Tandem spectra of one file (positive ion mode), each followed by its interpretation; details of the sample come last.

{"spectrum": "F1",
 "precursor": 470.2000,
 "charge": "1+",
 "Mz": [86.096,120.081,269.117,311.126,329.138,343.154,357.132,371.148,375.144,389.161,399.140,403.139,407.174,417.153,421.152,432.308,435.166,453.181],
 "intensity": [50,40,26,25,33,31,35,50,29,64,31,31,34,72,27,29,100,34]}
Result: Best ion formula, uncertain: C20H33NNaO10+. Another ion of the same compound would help confirm this. Confidence 0.83. RT = 311 s.
Peaks:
- m/z 86.096 C5H12N+
- m/z 120.081 C8H10N+
- m/z 269.117 C17H17O3+
- m/z 329.138 C19H21O5+ loss of CH12NNaO5
- m/z 375.144 C20H23O7+ loss of H10NNaO3

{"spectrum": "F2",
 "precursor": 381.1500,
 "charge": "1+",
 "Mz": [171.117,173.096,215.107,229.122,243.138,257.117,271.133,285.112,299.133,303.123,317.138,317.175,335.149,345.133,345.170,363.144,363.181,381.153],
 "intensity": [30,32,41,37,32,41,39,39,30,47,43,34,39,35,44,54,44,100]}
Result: Likely calcium adduct ion: CaC14H31NO6S+. Confidence 0.60. RT = 345 s

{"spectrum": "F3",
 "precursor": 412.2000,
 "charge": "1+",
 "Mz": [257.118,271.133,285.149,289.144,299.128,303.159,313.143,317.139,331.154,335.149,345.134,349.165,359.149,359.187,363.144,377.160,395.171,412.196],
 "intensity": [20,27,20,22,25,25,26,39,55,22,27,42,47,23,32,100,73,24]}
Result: No formula scored well. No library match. RT = 368 s

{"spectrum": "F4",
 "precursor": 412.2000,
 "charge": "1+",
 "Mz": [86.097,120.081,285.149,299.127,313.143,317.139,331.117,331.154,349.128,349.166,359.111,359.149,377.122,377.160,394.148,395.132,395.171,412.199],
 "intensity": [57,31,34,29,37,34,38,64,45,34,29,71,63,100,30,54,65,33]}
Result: Fragments with one fitting formula: 120.081 C8H10N+, 86.097 C5H12N+. No formula scored well. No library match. RT = 295 s

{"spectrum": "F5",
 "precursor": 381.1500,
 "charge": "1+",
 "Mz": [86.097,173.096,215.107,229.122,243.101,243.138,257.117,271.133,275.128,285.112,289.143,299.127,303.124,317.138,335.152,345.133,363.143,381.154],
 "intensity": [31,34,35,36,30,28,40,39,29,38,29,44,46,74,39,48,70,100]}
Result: Likely calcium adduct ion: CaC14H31NO6S+. Confidence 0.60. RT = 311 s

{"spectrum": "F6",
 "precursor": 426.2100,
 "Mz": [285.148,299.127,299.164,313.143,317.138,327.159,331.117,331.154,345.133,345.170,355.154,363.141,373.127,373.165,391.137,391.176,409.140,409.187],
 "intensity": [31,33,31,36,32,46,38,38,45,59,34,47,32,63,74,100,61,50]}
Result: No formula scored well. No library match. RT = 345 s

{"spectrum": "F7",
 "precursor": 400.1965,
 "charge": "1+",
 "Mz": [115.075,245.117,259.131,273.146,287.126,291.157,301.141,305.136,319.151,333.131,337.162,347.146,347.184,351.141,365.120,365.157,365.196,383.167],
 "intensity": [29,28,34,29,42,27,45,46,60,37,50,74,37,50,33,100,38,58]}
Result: The ion is C19H30NO8+. This scan alone may not settle the call. RT = 353 s

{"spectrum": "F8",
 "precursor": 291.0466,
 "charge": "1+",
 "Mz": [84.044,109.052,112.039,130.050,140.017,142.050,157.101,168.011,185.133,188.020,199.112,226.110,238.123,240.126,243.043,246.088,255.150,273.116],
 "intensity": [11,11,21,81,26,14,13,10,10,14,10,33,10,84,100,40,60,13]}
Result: Best ion formula, uncertain: C10H15N2O4S2+. This scan alone may not settle the call. Confidence 0.86. RT = 305 s.
Peaks:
- m/z 84.044 C4H6NO+
- m/z 109.052 C6H7NO+•
- m/z 112.039 C5H6NO2+ loss of C5H9NO2S2
- m/z 130.050 C5H8NO3+ loss of C5H7NOS2
- m/z 140.017 C6H6NOS+ loss of C4H9NO3S
- m/z 142.050 C6H8NO3+ loss of C4H7NOS2
- m/z 168.011 C7H6NO2S+ loss of C3H9NO2S
- m/z 188.020 C7H10NOS2+ loss of C3H5NO3
- m/z 243.043 C9H11N2O4S+ loss of CH4S

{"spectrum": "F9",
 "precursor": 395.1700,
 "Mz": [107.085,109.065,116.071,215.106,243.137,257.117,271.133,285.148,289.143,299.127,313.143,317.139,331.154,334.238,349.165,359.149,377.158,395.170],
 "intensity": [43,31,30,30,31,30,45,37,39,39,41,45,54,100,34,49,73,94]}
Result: C20H27O8+; most likely C20H26O8 as [M+H]+. No structure assigned. Confidence 0.94. RT = 352 s.
Peaks:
- m/z 107.085 C8H11+
- m/z 109.065 C7H9O+
- m/z 215.106 C14H15O2+ loss of C6H12O6
- m/z 243.137 C16H19O2+ loss of C4H8O6
- m/z 257.117 C16H17O3+ loss of C4H10O5
- m/z 271.133 C17H19O3+ loss of C3H8O5
- m/z 285.148 C18H21O3+ loss of C2H6O5
- m/z 289.143 C17H21O4+ loss of C3H6O4
- m/z 299.127 C18H19O4+ loss of C2H8O4
- m/z 313.143 C19H21O4+ loss of CH6O4
- m/z 317.139 C18H21O5+ loss of C2H6O3
- m/z 331.154 C19H23O5+ loss of CH2O2 + H2O
- m/z 349.165 C19H25O6+ loss of CH2O2
- m/z 359.149 C20H23O6+ loss of 2 H2O
- m/z 377.158 C20H25O7+ loss of H2O
- m/z 395.170 C20H27O8+ (precursor)

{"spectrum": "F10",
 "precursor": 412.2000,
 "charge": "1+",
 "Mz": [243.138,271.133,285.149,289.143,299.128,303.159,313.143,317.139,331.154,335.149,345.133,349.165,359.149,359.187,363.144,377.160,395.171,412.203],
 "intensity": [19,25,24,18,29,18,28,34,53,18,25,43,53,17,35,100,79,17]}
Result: No formula scored well. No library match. RT = 362 s

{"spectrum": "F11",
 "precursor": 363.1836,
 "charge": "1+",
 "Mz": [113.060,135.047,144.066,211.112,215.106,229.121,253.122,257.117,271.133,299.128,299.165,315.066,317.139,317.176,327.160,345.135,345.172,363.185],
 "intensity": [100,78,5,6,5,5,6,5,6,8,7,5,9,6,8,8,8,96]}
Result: Fragments with one fitting formula: 144.066 C6H10NO3+, 113.060 C6H9O2+. No formula scored well. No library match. RT = 327 s

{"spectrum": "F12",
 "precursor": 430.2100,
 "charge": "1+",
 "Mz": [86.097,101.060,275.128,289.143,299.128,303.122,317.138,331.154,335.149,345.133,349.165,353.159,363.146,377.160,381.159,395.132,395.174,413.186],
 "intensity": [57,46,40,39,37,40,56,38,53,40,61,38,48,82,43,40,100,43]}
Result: Fragments with one fitting formula: 101.060 C5H9O2+, 86.097 C5H12N+. No formula scored well. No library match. RT = 351 s

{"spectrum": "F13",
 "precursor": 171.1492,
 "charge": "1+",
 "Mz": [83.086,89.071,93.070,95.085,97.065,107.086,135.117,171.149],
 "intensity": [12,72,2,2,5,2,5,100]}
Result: C9H19N2O+; most likely C9H18N2O as [M+H]+. No structure assigned. Confidence 0.88. RT = 336 s.
Peaks:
- m/z 83.086 C6H11+ loss of C3H8N2O
- m/z 89.071 C3H9N2O+ loss of C6H10
- m/z 97.065 C6H9O+ loss of C3H10N2
- m/z 171.149 C9H19N2O+ (precursor)
Structure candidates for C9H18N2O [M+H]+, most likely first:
- 14% 3-Cyclohexyl-1,1-dimethylurea, CN(C)C(=O)NC1CCCCC1
- 5% 1-Cyclohexyl-3-ethylurea, CCNC(=O)NC1CCCCC1
- 81% other

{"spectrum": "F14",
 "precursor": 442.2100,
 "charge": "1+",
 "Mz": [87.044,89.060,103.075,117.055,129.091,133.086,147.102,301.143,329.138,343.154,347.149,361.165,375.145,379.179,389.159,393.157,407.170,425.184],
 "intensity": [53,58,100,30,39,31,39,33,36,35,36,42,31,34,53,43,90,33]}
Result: Neutral losses: NH3 to 425.184. Fragments with one fitting formula: 147.102 C7H15O3+, 133.086 C6H13O3+, 129.091 C7H13O2+, 117.055 C5H9O3+, 103.075 C5H11O2+, 89.060 C4H9O2+, 87.044 C4H7O2+. No formula scored well. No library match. RT = 364 s

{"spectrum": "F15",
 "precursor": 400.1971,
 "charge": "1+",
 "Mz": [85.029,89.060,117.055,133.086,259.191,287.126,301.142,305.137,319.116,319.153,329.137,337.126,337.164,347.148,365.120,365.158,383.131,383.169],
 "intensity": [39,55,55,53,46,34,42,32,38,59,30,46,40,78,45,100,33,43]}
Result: The ion is C19H30NO8+. RT = 324 s

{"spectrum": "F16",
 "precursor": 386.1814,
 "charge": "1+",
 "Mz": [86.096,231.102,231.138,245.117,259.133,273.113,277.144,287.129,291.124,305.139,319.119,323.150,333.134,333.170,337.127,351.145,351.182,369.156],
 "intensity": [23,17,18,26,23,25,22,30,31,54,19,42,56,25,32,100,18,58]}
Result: The ion is C18H28NO8+. Confidence 1.00. RT = 314 s.
Peaks:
- m/z 231.138 C15H19O2+ loss of C3H9NO6
- m/z 245.117 C15H17O3+ loss of C3H11NO5
- m/z 259.133 C16H19O3+ loss of C2H9NO5
- m/z 273.113 C16H17O4+ loss of C2H11NO4
- m/z 277.144 C16H21O4+ loss of C2H7NO4
- m/z 287.129 C17H19O4+ loss of CH9NO4
- m/z 305.139 C17H21O5+ loss of CH7NO3
- m/z 333.134 C18H21O6+ loss of 2 H2O + NH3
- m/z 337.127 C17H21O7+ loss of CH7NO

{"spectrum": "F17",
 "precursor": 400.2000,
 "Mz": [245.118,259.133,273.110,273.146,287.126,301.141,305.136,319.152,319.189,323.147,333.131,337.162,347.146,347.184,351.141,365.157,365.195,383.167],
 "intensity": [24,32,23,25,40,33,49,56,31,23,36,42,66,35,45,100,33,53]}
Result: No formula scored well. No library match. RT = 363 s

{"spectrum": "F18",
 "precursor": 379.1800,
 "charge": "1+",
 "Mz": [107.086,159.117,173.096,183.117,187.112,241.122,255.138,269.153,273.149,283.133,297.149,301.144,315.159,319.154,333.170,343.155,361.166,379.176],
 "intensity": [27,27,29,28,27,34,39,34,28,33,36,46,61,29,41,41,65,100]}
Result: Likely calcium adduct ion: CaC16H34NO4Cl+. Confidence 0.55. RT = 370 s

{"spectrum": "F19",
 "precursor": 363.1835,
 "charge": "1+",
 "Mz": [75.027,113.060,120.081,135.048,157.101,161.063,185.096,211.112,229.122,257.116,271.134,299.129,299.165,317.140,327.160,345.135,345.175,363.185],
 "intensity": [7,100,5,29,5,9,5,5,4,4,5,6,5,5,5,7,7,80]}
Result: Fragments with one fitting formula: 113.060 C6H9O2+. Candidate ion formulas, none certain: C17H31O6S+, score 0.16. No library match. RT = 321 s

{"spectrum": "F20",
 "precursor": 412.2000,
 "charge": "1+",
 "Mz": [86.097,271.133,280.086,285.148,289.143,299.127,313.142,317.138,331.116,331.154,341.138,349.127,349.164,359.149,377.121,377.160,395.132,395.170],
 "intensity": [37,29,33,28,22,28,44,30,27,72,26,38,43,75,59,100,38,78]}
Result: Fragments with one fitting formula: 86.097 C5H12N+. No formula scored well. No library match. RT = 310 s

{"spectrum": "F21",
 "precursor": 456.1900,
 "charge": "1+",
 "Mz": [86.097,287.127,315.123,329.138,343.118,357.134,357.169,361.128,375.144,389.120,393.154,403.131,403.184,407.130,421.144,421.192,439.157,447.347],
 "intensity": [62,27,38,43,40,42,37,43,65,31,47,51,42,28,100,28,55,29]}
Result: The ion is C22H31KN3O5+. Another ion of the same compound would help confirm this. Confidence 0.93. RT = 309 s.
Peaks:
- m/z 86.097 C5H12N+
- m/z 287.127 C17H19O4+ loss of C5H12KN3O
- m/z 315.123 C18H19O5+ loss of C4H12KN3
- m/z 329.138 C19H21O5+ loss of C3H10KN3
- m/z 343.118 C17H22KNO4+•
- m/z 357.134 C18H24KNO4+•
- m/z 357.169 C21H25O5+ loss of CH6KN3
- m/z 361.128 C17H24KNO5+•
- m/z 375.144 C18H26KNO5+•

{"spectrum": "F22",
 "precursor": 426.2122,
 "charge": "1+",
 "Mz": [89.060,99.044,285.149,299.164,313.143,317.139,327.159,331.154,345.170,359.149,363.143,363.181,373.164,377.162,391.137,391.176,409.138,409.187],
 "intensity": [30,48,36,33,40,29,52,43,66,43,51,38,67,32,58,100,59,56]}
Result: C21H32NO8+; most likely C21H28O8 as [M+NH4]+. No structure assigned. This scan alone may not settle the call. Confidence 0.92. RT = 362 s.
Peaks:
- m/z 89.060 C4H9O2+
- m/z 99.044 C5H7O2+
- m/z 285.149 C18H21O3+ loss of C3H11NO5
- m/z 299.164 C19H23O3+ loss of C2H9NO5
- m/z 313.143 C19H21O4+ loss of C2H11NO4
- m/z 317.139 C18H21O5+ loss of C3H11NO3
- m/z 327.159 C20H23O4+ loss of CH9NO4
- m/z 331.154 C19H23O5+ loss of C2H9NO3
- m/z 345.170 C20H25O5+ loss of CH7NO3
- m/z 359.149 C20H23O6+ loss of CH9NO2
- m/z 363.143 C19H23O7+ loss of C2H9NO
- m/z 373.164 C21H25O6+ loss of 2 H2O + NH3
- m/z 391.176 C21H27O7+ loss of H2O + NH3

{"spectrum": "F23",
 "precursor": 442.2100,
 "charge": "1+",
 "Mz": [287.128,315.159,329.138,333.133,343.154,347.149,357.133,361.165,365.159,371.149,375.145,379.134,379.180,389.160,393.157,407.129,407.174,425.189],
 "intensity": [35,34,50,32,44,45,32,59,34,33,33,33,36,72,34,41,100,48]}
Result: No formula scored well. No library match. RT = 335 s

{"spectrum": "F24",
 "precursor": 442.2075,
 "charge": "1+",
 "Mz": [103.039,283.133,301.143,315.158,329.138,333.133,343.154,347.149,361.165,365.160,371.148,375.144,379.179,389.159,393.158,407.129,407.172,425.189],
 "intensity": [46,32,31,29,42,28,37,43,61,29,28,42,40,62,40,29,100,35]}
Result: C21H32NO9+; most likely C21H28O9 as [M+NH4]+. No structure assigned. Confidence 0.97. RT = 346 s.
Peaks:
- m/z 103.039 C4H7O3+
- m/z 283.133 C18H19O3+ loss of C3H13NO6
- m/z 301.143 C18H21O4+ loss of C3H11NO5
- m/z 315.158 C19H23O4+ loss of C2H9NO5
- m/z 329.138 C19H21O5+ loss of C2H11NO4
- m/z 333.133 C18H21O6+ loss of C3H11NO3
- m/z 343.154 C20H23O5+ loss of CH9NO4
- m/z 347.149 C19H23O6+ loss of C2H9NO3
- m/z 361.165 C20H25O6+ loss of CH7NO3
- m/z 365.160 C19H25O7+ loss of C2H7NO2
- m/z 371.148 C21H23O6+ loss of H9NO3
- m/z 375.144 C20H23O7+ loss of CH9NO2
- m/z 389.159 C21H25O7+ loss of 2 H2O + NH3

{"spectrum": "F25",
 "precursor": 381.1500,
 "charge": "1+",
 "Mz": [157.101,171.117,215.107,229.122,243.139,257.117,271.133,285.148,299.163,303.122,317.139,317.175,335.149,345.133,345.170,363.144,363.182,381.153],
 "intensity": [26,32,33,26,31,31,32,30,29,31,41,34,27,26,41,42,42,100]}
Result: Likely calcium adduct ion: CaC14H31NO6S+. Confidence 0.60. RT = 353 s

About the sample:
Source given for the study: environmental samples
Acquired on: Q Exactive
Setting: coral reef, Moorea
Material: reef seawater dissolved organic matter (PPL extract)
Extract: solid-phase extraction (PPL)
Title: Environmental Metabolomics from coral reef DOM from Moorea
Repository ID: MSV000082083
